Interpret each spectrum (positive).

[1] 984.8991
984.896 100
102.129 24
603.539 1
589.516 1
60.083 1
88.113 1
Ion formula probably C63H118NO6+. Likely class: Glycerolipids. Retention 10.5 min.

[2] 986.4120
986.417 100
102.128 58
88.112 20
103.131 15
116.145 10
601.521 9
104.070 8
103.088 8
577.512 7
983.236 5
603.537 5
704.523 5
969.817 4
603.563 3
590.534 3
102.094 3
By mass alone: 104.070 C4H10NO2+, 102.128 C6H16N+, 88.112 C5H14N+. Retention 10.5 min.

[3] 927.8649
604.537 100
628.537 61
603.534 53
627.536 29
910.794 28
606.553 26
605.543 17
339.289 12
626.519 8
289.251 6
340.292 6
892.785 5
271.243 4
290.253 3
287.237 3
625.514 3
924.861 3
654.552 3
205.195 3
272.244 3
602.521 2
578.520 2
Ion formula probably C61H113O5+. The selected precursor is its M+2 isotope peak. Retention 10.6 min.

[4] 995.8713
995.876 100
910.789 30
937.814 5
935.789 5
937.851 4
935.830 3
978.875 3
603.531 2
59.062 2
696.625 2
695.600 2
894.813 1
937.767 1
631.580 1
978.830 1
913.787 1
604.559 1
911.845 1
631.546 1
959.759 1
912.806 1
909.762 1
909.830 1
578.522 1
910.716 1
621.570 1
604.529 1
Ion formula probably C63H115N2O6+. This ion alone may not settle the call. Retention 10.8 min.
Annotated peaks: 695.600: C46H79O4+ | 696.625: C46H82NO3+ | 910.789: C58H104NO6+ | 935.789: C60H105NO6+• | 935.830: C61H109NO5+• | 937.814: C60H107NO6+• | 937.851: C62H113O5+ | 995.876: C63H115N2O6+ precursor

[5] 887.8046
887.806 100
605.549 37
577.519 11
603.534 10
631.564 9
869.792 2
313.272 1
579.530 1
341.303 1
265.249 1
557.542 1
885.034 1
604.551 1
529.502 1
Likely formula C57H106O6 ([M+H]+, ion C57H107O6+). This scan alone may not settle the call. Retention 10.8 min.
Annotated peaks: 577.519: C37H69O4+ | 603.534: C39H71O4+ | 605.549: C39H73O4+ | 631.564: C41H75O4+ | 869.792: C57H105O5+ | 887.806: C57H107O6+ precursor

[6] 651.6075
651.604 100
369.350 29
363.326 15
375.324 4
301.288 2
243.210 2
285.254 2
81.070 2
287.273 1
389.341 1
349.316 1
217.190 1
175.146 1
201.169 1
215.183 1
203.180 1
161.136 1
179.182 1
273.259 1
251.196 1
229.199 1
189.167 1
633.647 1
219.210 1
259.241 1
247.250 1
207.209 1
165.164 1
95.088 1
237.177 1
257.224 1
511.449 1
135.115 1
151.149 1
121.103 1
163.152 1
A weak lead: CE 18:1, C45H78O2, [M+H]+. Retention 10.9 min.
Annotated peaks: 81.070: C6H9+ | 243.210: C18H27+ | 287.273: C21H35+ | 301.288: C22H37+ | 363.326: C24H43O2+ | 369.350: C27H45+ | 375.324: C25H43O2+ | 389.341: C26H45O2+ | 651.604: C45H79O2+ precursor

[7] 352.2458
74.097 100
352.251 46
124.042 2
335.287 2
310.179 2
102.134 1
Ion formula probably C20H34NO4+. This scan alone may not settle the call. Retention 11.0 min.
Annotated peaks: 74.097: C4H12N+ | 352.251: C20H34NO4+ precursor

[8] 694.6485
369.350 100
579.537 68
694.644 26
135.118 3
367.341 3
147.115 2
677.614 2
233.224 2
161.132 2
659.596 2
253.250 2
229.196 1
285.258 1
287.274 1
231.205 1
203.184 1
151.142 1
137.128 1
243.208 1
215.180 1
Ion formula probably C47H84NO2+. Retention 11.0 min.
Annotated peaks: 369.350: C27H45+ | 579.537: C40H69NO+• | 694.644: C47H84NO2+ precursor

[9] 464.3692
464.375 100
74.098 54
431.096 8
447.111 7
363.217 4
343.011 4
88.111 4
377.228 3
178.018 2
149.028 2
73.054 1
Ion formula probably C28H50NO4+. Retention 11.2 min.
Annotated peaks: 74.098: C4H12N+ | 88.111: C5H14N+ | 464.375: C28H50NO4+ precursor

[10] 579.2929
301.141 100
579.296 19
Ion formula probably C32H44NaO8+. This scan alone may not settle the call. Retention 11.2 min.

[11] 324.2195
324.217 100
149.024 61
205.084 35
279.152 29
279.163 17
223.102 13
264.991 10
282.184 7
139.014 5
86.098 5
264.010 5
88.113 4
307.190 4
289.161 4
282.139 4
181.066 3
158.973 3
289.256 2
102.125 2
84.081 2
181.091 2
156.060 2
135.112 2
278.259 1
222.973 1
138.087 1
Ion formula probably C18H30NO4+. This scan alone may not settle the call. Retention 11.4 min.

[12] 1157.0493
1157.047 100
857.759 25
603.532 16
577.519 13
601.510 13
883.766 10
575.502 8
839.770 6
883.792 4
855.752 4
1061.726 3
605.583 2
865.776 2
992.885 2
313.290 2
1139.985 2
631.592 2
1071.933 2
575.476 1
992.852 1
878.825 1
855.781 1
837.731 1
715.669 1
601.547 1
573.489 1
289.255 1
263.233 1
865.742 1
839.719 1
The ion is C73H138NO8+. Retention 11.4 min.

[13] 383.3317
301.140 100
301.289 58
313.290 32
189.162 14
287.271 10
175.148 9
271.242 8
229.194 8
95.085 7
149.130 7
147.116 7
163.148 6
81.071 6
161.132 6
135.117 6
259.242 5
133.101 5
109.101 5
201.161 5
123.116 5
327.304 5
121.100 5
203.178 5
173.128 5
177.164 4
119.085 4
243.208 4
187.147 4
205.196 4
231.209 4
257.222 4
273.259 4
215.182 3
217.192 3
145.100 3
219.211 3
Ion formula probably C27H43O+. This spectrum alone may not be enough to confirm it. Retention 11.4 min.
Annotated peaks: 81.071: C6H9+ | 95.085: C7H11+ | 109.101: C8H13+ | 119.085: C9H11+ | 121.100: C9H13+ | 123.116: C9H15+ | 133.101: C10H13+ | 135.117: C10H15+ | 147.116: C11H15+ | 161.132: C12H17+ | 163.148: C12H19+ | 175.148: C13H19+ | 177.164: C13H21+ | 187.147: C14H19+ | 189.162: C14H21+ | 203.178: C15H23+ | 205.196: C15H25+ | 229.194: C17H25+ | 259.242: C19H31+ | 271.242: C20H31+ | 287.271: C21H35+ | 301.289: C22H37+ | 313.290: C23H37+ | 327.304: C24H39+

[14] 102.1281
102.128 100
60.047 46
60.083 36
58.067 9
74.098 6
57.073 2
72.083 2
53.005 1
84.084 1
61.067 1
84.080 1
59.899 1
Ion formula probably C6H16N+. Retention 11.5 min.

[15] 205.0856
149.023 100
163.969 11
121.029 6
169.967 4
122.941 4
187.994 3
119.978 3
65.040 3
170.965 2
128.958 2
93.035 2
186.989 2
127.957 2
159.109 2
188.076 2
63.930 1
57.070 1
Likely Monobutyl phthalate, CCCCOC(=O)c1ccccc1C(=O)O or a close isomer (C12H14O4, [M+H-H2O]+). Retention 11.6 min.
Annotated peaks: 121.029: C7H5O2+ | 149.023: C8H5O3+
Ranked candidates for C12H14O4 [M+H-H2O]+: 0.40 Monobutyl phthalate, CCCCOC(=O)c1ccccc1C(=O)O | 0.60 other

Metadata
Source: Homo sapiens
Study design: Lipidomics of HuH-7_Lok liver cell lines with stable overexpression or shRNA knockdown of NAFLD-associated genes such as PNPLA3, GCKR, PPP1R3B and TM6SF2. All cells were loaded with oleate-BSA before collection. The design compares modified lines with vector or non-targeting controls.
Material: HuH-7_Lok liver cell line cells
Genotype: PNPLA3 I148M variant overexpression
Treatment: BSA-oleate
Medium: delipidated serum DMEM
Dose: 200 µM oleate for 24 h
Strain: HuH-7_Lok
Title: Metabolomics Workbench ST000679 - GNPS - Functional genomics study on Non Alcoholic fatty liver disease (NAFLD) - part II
